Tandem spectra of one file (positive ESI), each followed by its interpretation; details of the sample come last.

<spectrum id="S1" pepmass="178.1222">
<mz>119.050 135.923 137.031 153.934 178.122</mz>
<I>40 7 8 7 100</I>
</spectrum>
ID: Ion formula C11H16NO+; adduct and structure open. A better scan would help confirm this. Retention time: 694 s.

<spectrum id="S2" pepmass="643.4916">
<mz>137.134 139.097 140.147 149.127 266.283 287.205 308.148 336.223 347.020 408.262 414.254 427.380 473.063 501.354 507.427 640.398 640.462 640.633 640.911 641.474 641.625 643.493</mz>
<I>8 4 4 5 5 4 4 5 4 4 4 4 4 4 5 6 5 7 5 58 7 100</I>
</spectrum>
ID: Best ion formula, uncertain: C38H68NaO6+. A better scan would help confirm this. Retention time: 697 s.

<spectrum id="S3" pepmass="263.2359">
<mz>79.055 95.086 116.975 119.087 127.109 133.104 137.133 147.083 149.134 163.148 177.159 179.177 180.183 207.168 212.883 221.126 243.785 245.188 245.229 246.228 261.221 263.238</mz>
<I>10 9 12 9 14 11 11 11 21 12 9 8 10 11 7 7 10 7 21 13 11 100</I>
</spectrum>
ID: Best ion formula, uncertain: C18H31O+. Retention time: 701 s.

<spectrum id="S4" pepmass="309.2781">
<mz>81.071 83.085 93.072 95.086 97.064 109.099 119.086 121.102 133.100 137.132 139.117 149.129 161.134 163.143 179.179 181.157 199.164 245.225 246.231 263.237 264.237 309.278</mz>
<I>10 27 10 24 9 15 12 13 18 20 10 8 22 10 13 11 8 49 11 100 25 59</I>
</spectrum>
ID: C20H37O2+; most likely C20H36O2 as [M+H]+. No structure assigned. Class: Fatty Acyls. Retention time: 702 s.
Assigned peaks: m/z 309.278 precursor | m/z 263.237 C18H31O+ (loss of C2H6O) | m/z 245.225 C18H29+ (loss of C2H8O2) | m/z 181.157 C12H21O+ | m/z 179.179 C13H23+ | m/z 137.132 C10H17+ | m/z 133.100 C10H13+ | m/z 119.086 C9H11+ | m/z 97.064 C6H9O+ | m/z 95.086 C7H11+ | m/z 83.085 C6H11+

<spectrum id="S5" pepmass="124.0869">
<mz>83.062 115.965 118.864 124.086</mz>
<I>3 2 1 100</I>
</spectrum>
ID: Ion formula C6H10N3+; adduct and structure open. A better scan would help confirm this. Retention time: 704 s.

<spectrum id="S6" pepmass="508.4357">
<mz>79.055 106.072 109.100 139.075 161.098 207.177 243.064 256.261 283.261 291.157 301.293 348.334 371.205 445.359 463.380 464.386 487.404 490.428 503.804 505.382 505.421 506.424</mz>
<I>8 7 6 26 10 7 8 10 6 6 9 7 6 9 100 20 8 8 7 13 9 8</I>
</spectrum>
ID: Best ion formula, uncertain: C31H58NO4+. Retention time: 713 s.
Assigned peaks: m/z 463.380 C29H51O4+ (loss of C2H7N) | m/z 283.261 C18H35O2+ | m/z 139.075 C8H11O2+ | m/z 109.100 C8H13+ | m/z 79.055 C6H7+

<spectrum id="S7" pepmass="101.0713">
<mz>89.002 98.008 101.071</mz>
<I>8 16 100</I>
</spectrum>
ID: Best ion formula, uncertain: C4H9N2O+. A better scan would help confirm this. Retention time: 716 s.

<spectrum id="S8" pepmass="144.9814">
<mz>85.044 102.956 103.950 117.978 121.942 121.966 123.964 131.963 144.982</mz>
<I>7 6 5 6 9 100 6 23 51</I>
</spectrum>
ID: Reads as inorganic or metal-containing ion. Retention time: 717 s.

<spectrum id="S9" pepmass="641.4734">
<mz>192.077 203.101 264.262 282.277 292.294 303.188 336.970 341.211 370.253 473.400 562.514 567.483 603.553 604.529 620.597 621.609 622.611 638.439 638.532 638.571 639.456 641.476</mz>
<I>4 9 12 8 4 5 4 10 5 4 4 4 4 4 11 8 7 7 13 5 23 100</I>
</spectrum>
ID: Best ion formula, uncertain: C40H65O6+. A better scan would help confirm this. Retention time: 717 s.

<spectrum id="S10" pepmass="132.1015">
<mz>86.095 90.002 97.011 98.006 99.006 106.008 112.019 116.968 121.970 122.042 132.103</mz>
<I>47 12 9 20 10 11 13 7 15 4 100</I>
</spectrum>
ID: C6H14NO2+; most likely C6H13NO2 as [M+H]+. No structure assigned. Retention time: 719 s.

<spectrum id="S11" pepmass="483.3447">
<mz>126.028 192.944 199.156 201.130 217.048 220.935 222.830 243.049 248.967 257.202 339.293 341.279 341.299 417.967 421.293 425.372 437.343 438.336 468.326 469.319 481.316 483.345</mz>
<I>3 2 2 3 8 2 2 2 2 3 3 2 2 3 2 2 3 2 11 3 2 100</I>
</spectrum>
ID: Best ion formula, uncertain: C31H47O4+. A better scan would help confirm this. Retention time: 726 s.

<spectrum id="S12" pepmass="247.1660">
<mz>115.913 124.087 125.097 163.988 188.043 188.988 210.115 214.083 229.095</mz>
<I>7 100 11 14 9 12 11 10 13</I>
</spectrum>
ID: Best ion formula, uncertain: C12H19N6+. A better scan would help confirm this. Retention time: 728 s.
Assigned peaks: m/z 124.087 C6H10N3+

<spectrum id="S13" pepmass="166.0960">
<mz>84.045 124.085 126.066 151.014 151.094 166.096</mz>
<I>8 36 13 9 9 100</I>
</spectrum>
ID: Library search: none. Formula: undetermined. Neutral losses: C2H2O to 124.085. Small ions: 84.045 C4H6NO+. Commonly read as 84.045 (glutamate or glutamine fragment), though other structures fit. Retention time: 729 s.

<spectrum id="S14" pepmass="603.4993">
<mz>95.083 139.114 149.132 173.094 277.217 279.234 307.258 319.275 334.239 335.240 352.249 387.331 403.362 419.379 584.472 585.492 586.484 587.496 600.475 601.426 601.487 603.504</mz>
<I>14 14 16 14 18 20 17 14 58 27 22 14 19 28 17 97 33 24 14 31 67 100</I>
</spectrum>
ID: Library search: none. Formula: undetermined. Small ions: 149.132 C11H17+. Retention time: 731 s.

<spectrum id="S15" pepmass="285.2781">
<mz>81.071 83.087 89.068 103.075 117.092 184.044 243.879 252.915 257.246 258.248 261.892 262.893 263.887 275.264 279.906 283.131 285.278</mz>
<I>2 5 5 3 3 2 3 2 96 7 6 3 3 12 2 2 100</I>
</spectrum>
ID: [M+H]+ of C18H36O2; probably ethyl hexadecanoate, CCCCCCCCCCCCCCCC(=O)OCC or a near isomer. A better scan would help confirm this. Retention time: 731 s.
Candidates for C18H36O2 [M+H]+, with the chance of each: 0.23 ethyl hexadecanoate, CCCCCCCCCCCCCCCC(=O)OCC | 0.07 stearic acid, CCCCCCCCCCCCCCCCCC(=O)O | 0.70 not listed
Assigned peaks: m/z 285.278 precursor | m/z 257.246 C16H33O2+ (loss of C2H4)

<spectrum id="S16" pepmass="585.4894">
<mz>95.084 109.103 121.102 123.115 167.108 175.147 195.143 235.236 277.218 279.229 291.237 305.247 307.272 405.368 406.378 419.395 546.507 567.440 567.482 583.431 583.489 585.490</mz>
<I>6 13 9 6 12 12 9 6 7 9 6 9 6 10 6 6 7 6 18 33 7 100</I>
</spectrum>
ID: Best ion formula, uncertain: C38H65O4+. A better scan would help confirm this. Retention time: 733 s.

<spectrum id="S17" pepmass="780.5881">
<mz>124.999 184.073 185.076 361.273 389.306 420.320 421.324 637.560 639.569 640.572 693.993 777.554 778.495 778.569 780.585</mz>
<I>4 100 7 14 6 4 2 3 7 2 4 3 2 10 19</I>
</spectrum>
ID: Ion formula C45H83NO7P+; adduct and structure open. A better scan would help confirm this. Retention time: 741 s.
Assigned peaks: m/z 780.585 precursor | m/z 639.569 C43H75O3+ | m/z 389.306 C25H41O3+ | m/z 361.273 C23H37O3+ | m/z 184.073 C5H15NO4P+ | m/z 124.999 C2H6O4P+

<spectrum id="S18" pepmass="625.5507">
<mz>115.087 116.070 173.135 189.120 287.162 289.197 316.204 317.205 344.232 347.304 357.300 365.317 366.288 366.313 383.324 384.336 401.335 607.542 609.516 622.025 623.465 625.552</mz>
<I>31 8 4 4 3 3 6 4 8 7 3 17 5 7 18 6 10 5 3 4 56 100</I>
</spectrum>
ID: C37H73N2O5+; most likely C37H72N2O5 as [M+H]+. No structure assigned. Retention time: 741 s.
Candidates for C37H72N2O5 [M+H]+, with the chance of each: 0.22 Ornithine-containing lipid, CC(C)CCCCCCCCCCCC(=O)OC(CCCCCCCCCCCC(C)C)CC(=O)NC(CCCN)C(=O)O | 0.78 not listed
Assigned peaks: m/z 625.552 precursor | m/z 609.516 C36H69N2O5+ (loss of CH4) | m/z 607.542 C37H71N2O4+ (loss of H2O) | m/z 401.335 C22H45N2O4+ | m/z 383.324 C22H43N2O3+ | m/z 365.317 C22H41N2O2+ | m/z 357.300 C21H41O4+ | m/z 317.205 C15H29N2O5+ | m/z 287.162 C18H23O3+ | m/z 116.070 C5H10NO2+ | m/z 115.087 C5H11N2O+

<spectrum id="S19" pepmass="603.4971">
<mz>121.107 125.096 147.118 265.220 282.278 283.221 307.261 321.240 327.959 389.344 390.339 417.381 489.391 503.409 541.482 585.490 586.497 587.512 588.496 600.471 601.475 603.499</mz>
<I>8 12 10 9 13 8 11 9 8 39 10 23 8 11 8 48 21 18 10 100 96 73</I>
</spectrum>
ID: Ion formula C38H67O5+; adduct and structure open. A better scan would help confirm this. Retention time: 765 s.

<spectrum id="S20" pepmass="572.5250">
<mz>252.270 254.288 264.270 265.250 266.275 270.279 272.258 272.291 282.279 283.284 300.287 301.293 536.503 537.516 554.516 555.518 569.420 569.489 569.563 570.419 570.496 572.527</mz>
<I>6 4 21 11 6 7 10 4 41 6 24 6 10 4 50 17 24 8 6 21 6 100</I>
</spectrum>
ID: Ion formula C34H70NO5+; adduct and structure open. A better scan would help confirm this. Retention time: 770 s.
Assigned peaks: m/z 572.527 precursor | m/z 554.516 C34H68NO4+ (loss of H2O) | m/z 536.503 C34H66NO3+ (loss of 2 H2O) | m/z 300.287 C18H38NO2+ | m/z 282.279 C18H36NO+ | m/z 272.258 C16H34NO2+ | m/z 270.279 C17H36NO+ | m/z 265.250 C18H33O+ | m/z 264.270 C18H34N+

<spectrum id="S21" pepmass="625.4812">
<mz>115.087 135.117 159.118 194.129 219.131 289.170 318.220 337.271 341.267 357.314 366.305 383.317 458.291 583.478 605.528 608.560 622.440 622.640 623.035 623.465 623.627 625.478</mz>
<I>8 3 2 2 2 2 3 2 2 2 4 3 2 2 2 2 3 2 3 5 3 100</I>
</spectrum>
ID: Best ion formula, uncertain: C38H66NaO5+. Another ion of the same compound would help confirm this. Retention time: 774 s.

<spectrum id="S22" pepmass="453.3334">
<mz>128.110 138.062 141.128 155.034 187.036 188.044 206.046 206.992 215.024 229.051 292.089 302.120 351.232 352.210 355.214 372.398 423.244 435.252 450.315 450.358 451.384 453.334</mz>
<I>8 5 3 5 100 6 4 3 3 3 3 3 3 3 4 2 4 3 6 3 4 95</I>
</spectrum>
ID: Best ion formula, uncertain: C30H45O3+. A better scan would help confirm this. Some main peaks are unassigned, so the spectrum may be mixed. Retention time: 775 s.

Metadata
Source: Mus musculus
MS platform: maXis
Preparation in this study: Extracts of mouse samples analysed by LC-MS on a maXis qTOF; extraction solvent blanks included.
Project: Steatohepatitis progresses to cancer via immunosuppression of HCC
